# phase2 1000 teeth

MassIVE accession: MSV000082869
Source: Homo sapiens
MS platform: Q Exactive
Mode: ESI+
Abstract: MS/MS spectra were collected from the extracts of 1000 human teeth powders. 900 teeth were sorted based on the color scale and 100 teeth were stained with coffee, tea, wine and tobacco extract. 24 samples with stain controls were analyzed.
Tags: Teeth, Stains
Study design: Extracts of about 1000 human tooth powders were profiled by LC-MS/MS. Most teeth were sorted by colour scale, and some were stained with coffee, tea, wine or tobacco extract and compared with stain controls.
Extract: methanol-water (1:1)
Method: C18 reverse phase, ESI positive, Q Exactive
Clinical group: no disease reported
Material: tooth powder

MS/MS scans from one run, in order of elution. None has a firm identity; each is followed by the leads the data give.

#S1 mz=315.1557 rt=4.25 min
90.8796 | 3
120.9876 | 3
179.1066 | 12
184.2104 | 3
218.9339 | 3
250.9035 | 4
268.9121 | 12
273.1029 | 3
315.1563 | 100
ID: Ion formula probably C17H24NaO4+. This scan alone may not settle the call.

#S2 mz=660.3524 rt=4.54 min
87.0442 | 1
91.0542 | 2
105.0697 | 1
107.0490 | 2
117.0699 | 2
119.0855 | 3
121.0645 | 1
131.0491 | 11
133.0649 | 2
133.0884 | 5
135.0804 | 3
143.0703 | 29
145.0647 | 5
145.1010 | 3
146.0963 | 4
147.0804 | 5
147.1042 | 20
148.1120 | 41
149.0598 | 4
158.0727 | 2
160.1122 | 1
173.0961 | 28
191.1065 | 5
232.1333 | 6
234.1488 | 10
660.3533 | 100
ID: Ion formula probably C39H50NO8+. Another ion of the same compound would help confirm this. Estimated probability 0.65.

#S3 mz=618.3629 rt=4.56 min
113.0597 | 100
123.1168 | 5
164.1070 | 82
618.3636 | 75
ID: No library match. Ranked ion formulas (unconfirmed): C34H52NO9+ 0.78. If C34H52NO9+: main product ions: 164.1070 C10H14NO+, 123.1168 C9H15+, 113.0597 C6H9O2+.

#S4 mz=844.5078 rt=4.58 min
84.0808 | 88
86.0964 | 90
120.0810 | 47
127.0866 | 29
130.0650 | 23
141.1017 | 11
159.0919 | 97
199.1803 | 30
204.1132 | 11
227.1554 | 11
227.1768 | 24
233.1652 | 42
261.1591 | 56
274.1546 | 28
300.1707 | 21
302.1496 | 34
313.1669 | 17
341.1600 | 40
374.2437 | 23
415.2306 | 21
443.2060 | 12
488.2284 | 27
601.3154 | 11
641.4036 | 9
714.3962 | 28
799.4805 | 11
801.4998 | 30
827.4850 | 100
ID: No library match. Formula: undetermined. By mass alone: 159.0919 C10H11N2+, 130.0650 C9H8N+, 127.0866 C6H11N2O+, 120.0810 C8H10N+, 86.0964 C5H12N+, 84.0808 C5H10N+. Possible markers: 159.0919 (tryptophan immonium), 130.0650 (indole methylene), 120.0810 (phenylalanine immonium).

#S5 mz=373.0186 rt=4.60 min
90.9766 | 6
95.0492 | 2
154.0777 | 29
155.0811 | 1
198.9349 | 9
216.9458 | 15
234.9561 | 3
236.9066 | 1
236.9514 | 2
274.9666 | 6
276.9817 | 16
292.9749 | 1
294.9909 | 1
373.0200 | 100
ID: Reads as inorganic or metal-containing ion. Estimated probability 0.80.

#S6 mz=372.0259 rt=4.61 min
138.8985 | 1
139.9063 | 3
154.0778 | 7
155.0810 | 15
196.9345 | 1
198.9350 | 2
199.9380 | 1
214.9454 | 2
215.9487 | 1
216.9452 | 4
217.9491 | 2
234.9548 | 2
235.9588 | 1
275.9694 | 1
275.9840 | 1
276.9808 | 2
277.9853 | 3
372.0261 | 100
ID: Reads as inorganic or metal-containing ion. Estimated probability 0.80.

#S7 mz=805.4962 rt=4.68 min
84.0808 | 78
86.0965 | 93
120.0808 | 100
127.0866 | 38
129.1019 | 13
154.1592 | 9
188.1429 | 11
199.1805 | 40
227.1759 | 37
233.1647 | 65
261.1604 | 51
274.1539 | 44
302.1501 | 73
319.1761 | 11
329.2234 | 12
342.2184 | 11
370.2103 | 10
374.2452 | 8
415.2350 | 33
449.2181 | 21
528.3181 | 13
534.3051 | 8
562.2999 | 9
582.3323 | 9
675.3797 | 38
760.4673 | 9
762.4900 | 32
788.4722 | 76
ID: Fragments: 788.4722 C43H62N7O7+, 302.1501 C16H20N3O3+, 233.1647 C14H21N2O+, 120.0808 C8H10N+, 86.0965 C5H12N+, 84.0808 C5H10N+. Ion formula probably C43H65N8O7+. Estimated probability 0.80.

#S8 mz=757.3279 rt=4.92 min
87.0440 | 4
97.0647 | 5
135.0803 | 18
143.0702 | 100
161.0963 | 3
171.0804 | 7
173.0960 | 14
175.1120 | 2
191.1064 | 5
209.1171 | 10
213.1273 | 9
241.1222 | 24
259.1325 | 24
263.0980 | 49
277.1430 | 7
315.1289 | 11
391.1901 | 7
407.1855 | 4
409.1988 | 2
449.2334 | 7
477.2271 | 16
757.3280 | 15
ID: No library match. Ranked ion formulas (unconfirmed): C37H49N4O13+ 0.10. By mass alone: 143.0702 C7H11O3+, 135.0803 C9H11O+.

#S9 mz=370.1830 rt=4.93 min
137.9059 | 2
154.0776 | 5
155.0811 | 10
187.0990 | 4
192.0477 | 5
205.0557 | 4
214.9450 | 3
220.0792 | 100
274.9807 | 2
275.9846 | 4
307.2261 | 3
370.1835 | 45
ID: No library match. Ranked ion formulas (unconfirmed): C22H28NO2S+ 0.38. By mass alone: 155.0811 C7H11N2O2+.

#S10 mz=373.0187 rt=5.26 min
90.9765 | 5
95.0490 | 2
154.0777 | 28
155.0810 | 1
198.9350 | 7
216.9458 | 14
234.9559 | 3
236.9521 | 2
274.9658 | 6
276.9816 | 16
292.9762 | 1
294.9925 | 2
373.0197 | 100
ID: Reads as inorganic or metal-containing ion. Estimated probability 0.80.

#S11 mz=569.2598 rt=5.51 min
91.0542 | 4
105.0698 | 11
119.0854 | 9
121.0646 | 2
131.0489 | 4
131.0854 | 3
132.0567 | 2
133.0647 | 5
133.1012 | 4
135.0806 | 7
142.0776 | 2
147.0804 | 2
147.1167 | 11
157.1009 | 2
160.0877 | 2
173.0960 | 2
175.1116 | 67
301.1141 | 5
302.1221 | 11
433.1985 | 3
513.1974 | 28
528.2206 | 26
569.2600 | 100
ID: Main product ions: 513.1974 C26H27F6N2O2+, 175.1116 C12H15O+, 147.1167 C11H15+, 105.0698 C8H9+. Tentatively CC1(C)CCc2ccc(CN3CCC(CC4CC4)(C(=O)NCc4cc(C(F)(F)F)cc(C(F)(F)F)c4)C3)cc2O1 or a related isomer (C30H34F6N2O2, [M+H]+). Estimated probability 0.51.

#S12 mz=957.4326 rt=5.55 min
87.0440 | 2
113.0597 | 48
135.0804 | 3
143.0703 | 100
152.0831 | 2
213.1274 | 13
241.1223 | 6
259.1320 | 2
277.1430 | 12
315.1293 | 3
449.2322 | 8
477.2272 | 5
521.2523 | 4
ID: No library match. Formula: undetermined. By mass alone: 143.0703 C7H11O3+, 113.0597 C6H9O2+.

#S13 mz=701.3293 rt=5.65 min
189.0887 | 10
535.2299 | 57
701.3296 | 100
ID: Ion C39H50NaO10+, likely [M+Na]+ of C39H50O10; structure open. Another ion of the same compound would help confirm this. Estimated probability 0.75.

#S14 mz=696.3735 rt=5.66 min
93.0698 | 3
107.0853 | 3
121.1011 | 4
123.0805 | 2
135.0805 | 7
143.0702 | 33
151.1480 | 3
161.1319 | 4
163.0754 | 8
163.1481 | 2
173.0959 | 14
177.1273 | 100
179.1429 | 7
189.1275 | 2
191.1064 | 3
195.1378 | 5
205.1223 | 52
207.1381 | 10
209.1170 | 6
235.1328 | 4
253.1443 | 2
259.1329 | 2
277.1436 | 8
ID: Peaks explained: 205.1223 C13H17O2+, 177.1273 C12H17O+. Ion C39H54NO10+, likely [M+NH4]+ of C39H50O10; structure open. Estimated probability 0.80.

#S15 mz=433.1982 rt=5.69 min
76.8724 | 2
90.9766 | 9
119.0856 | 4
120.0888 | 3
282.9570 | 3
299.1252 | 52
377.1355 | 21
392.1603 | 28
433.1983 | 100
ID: Main product ions: 377.1355 C21H22NaO5+, 299.1252 C16H20NaO4+, 119.0856 C9H11+. Ion C25H30NaO5+, likely [M+Na]+ of C25H30O5; structure open. Estimated probability 0.71.

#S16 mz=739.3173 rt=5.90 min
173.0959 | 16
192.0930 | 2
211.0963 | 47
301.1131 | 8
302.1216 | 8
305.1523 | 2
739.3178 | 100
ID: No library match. Ranked ion formulas (unconfirmed): C36H51O16+ 0.70. If right, neutral C36H50O16, [M+H]+. If C36H51O16+: fragment formulas: 211.0963 C11H15O4+, 173.0959 C12H13O+.

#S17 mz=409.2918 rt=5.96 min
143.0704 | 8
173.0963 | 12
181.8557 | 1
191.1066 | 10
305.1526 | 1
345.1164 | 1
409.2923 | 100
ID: Ion C22H42NaO5+, likely [M+Na]+ of C22H42O5; structure open. Another ion of the same compound would help confirm this. Estimated probability 0.76.

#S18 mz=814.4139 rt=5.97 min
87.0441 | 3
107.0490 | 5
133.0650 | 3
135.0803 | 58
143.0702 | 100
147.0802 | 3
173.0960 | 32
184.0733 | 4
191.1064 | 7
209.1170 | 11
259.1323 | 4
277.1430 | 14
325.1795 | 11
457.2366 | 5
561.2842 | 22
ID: Assigned ions: 173.0960 C12H13O+, 143.0702 C7H11O3+, 135.0803 C9H11O+. [M+NH4]+ of C47H56O11; best candidate, uncertain: C=C(C)C(=O)OCC(O)COc1ccc(C(C)(C)c2ccc(OCC(O)COc3ccc(C(C)(C)c4ccc(OCC(O)COC(=O)C(=C)C)cc4)cc3)cc2)cc1. Estimated probability 0.64.
Structure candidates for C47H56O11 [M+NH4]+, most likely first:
- C=C(C)C(=O)OCC(O)COc1ccc(C(C)(C)c2ccc(OCC(O)COc3ccc(C(C)(C)c4ccc(OCC(O)COC(=O)C(=C)C)cc4)cc3)cc2)cc1 (0.64)
- C=CCC(=O)OCC(O)COc1ccc(C(C)(C)c2ccc(OCC(O)COc3ccc(C(C)(C)c4ccc(OCC(O)COC(=O)CC=C)cc4)cc3)cc2)cc1 (in silico) (0.04)
- none of these (0.32)

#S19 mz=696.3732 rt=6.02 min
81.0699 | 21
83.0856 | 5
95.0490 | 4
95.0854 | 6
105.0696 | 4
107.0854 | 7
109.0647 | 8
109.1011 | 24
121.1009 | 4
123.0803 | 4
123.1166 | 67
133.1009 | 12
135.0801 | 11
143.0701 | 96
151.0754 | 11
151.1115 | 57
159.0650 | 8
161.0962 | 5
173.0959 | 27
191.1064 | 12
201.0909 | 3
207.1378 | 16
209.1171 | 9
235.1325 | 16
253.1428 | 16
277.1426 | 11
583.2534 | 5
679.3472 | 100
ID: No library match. Ranked ion formulas (unconfirmed): C39H54NO10+ 0.78. If right, neutral C39H50O10, [M+NH4]+. If C39H54NO10+: main product ions: 679.3472 C39H51O10+, 151.1115 C10H15O+, 143.0701 C7H11O3+, 123.1166 C9H15+. Mass differences fit NH3 to 679.3472.
